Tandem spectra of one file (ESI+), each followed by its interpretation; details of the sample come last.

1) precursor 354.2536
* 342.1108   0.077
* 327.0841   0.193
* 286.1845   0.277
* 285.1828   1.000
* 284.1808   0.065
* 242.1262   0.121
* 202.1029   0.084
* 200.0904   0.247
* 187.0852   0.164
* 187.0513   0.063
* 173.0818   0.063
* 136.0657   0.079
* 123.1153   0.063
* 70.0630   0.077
Low-mass fragments fit 123.1153 C9H15+. tR 162 s.

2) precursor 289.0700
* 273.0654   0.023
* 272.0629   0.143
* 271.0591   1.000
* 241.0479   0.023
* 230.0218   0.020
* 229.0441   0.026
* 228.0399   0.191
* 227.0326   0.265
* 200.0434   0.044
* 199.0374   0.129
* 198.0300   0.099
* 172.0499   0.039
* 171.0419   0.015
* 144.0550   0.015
C15H13O6+; most likely C15H12O6 as [M+H]+. No structure assigned. tR 189 s.

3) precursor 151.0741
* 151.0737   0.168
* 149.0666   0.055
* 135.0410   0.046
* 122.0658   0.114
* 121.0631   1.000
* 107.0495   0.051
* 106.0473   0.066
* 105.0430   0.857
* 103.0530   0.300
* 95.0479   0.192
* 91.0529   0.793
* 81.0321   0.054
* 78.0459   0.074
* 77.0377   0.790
Losses from the precursor: CH2O to 121.0631, C2H4O2 to 91.0529. Low-mass fragments fit 105.0430 C6H5N2+, 103.0530 C8H7+, 95.0479 C6H7O+, 91.0529 C7H7+, 77.0377 C6H5+. Possible markers: 91.0529 (benzyl or tropylium). tR 197 s.

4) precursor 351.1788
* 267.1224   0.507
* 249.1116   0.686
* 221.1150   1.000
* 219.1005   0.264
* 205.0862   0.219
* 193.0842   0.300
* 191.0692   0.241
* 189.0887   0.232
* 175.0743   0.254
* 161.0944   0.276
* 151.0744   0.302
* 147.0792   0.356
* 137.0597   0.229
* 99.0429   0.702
Tentative composition C19H27O6+. tR 198 s.
Peak assignments: m/z 99.0429 C5H7O2+; m/z 147.0792 C10H11O+; m/z 151.0744 C9H11O2+; m/z 161.0944 C11H13O+; m/z 175.0743 C11H11O2+; m/z 189.0887 C12H13O2+; m/z 191.0692 C11H11O3+; m/z 193.0842 C11H13O3+; m/z 221.1150 C13H17O3+

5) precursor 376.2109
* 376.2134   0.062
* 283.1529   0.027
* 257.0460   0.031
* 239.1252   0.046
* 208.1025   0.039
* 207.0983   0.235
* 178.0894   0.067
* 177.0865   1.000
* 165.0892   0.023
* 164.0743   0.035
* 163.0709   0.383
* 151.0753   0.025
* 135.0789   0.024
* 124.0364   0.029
Tentative composition C21H30NO5+. Another ion of the same compound would help confirm this. Some main peaks are unassigned, so the spectrum may be mixed. tR 200 s.

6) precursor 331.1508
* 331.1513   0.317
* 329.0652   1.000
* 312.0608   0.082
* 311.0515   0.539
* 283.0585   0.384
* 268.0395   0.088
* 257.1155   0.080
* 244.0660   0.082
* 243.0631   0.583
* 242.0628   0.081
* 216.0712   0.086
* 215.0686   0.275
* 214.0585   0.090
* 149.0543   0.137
No confident match or formula. tR 207 s.

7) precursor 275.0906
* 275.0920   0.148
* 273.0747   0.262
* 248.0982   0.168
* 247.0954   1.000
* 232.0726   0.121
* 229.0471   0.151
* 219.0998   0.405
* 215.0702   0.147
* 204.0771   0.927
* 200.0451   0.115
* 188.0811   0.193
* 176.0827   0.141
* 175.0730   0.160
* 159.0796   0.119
Tentative composition C15H15O5+. tR 212 s.
Peak assignments: m/z 159.0796 C11H11O+; m/z 175.0730 C11H11O2+; m/z 188.0811 C12H12O2+•; m/z 200.0451 C12H8O3+•; m/z 204.0771 C12H12O3+•; m/z 219.0998 C13H15O3+ loss of C2O2; m/z 229.0471 C13H9O4+ loss of C2H6O; m/z 275.0920 C15H15O5+ precursor

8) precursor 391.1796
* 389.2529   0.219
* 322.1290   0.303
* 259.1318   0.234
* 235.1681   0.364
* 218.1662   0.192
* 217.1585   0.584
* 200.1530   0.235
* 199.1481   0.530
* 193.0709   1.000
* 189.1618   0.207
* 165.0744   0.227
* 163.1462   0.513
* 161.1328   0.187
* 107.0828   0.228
Low-mass fragments fit 165.0744 C6H13O5+, 163.1462 C12H19+. tR 212 s.

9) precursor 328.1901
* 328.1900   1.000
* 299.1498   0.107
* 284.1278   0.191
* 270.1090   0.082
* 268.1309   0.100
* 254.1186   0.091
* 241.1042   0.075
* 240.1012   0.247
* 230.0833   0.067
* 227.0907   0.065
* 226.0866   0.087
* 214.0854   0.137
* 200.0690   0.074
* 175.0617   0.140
No confident match or formula. tR 216 s.

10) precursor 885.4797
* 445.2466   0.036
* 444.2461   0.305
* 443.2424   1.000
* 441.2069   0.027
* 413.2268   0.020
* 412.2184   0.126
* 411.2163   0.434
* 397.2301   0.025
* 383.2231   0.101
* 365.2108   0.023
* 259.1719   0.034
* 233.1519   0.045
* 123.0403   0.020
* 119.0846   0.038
The ion is C52H69O12+. tR 260 s.

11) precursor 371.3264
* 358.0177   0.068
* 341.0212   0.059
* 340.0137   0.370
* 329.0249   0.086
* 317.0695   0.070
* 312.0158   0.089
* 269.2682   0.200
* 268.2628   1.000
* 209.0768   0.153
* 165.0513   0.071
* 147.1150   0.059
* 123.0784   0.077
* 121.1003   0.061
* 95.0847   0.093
Tentative composition C21H43N2O3+. tR 271 s.

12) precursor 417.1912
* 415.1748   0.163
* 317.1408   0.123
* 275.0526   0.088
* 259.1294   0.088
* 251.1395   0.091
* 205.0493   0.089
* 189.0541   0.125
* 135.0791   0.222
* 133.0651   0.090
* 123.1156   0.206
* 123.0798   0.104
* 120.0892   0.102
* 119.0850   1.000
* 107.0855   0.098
Tentative composition C23H29O7+. tR 283 s.
Peak assignments: m/z 119.0850 C9H11+; m/z 123.0798 C8H11O+; m/z 123.1156 C9H15+; m/z 135.0791 C9H11O+; m/z 259.1294 C16H19O3+; m/z 275.0526 C14H11O6+

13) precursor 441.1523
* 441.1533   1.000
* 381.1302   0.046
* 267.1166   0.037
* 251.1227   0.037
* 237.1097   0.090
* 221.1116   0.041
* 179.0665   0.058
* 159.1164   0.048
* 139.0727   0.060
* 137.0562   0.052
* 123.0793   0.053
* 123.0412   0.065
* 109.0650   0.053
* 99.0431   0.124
Low-mass fragments fit 123.0793 C8H11O+, 99.0431 C5H7O2+. tR 299 s.

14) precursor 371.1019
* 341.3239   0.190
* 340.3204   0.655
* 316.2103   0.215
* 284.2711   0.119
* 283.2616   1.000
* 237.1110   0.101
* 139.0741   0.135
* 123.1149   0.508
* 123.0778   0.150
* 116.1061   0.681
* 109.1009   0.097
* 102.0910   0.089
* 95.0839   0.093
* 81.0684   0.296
Low-mass fragments fit 116.1061 C6H14NO+, 102.0910 C5H12NO+. tR 303 s.

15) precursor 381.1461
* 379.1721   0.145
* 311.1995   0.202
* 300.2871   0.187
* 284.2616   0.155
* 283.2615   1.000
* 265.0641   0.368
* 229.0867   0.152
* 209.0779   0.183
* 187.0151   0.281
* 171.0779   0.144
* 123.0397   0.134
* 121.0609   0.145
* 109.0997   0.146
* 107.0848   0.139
Low-mass fragments fit 109.0997 C8H13+, 107.0848 C8H11+. tR 320 s.

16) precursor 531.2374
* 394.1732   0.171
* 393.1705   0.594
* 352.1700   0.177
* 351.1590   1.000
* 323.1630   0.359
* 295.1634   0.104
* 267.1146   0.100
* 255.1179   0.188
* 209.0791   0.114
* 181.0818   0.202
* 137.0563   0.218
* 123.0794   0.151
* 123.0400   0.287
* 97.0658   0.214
Low-mass fragments fit 123.0794 C8H11O+. tR 343 s.

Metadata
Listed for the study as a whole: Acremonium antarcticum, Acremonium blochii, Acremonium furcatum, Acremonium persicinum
Mass spectrometer: impact HD
Preparation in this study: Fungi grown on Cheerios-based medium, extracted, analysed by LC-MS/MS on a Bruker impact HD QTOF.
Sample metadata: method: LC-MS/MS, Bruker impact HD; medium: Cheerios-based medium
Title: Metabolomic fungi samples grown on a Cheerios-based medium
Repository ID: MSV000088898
